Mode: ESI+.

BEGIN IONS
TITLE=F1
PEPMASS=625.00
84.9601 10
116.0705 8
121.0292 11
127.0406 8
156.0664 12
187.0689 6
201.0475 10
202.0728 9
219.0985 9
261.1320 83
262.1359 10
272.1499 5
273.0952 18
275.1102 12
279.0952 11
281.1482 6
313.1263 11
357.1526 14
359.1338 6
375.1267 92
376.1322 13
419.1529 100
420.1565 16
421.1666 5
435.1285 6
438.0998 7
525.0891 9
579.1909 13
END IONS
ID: Reads as inorganic or metal-containing ion. A better scan would help confirm this. It comes off at 2.8 min.

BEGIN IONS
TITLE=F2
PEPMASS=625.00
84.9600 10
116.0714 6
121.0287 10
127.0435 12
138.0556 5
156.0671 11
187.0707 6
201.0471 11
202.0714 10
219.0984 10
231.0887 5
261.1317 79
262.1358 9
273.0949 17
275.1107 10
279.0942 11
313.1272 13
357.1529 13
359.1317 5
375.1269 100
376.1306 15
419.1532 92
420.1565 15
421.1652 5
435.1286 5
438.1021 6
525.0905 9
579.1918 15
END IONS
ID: Reads as inorganic or metal-containing ion. A better scan would help confirm this. It comes off at 2.8 min.

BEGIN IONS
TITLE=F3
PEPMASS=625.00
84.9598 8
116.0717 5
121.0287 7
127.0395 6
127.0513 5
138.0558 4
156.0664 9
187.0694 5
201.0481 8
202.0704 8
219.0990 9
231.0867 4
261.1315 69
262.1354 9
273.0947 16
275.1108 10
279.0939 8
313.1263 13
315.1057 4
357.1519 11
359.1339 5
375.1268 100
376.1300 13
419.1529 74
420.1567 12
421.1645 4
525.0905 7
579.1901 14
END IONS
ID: Reads as inorganic or metal-containing ion. A better scan would help confirm this. It comes off at 2.8 min.

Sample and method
Source given for the study: cover crops
Study design: Root exudates of 19 cover crop species grown hydroponically were profiled by LC-MS/MS in DIA mode. The design compares exudate chemistry across crop species, with three replicates per species plus QC, prep and water blanks.
Preparation in this study: Root exudates from hydroponic cultures; Acquity UPLC (T3 column) with Xevo G2-XS Q-TOF, positive mode, DIA acquisition.
Setting: hydroponic
Material: root exudate
Method: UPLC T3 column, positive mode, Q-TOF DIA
Title: CoverCrop RootExudates LCMS/MS DIA
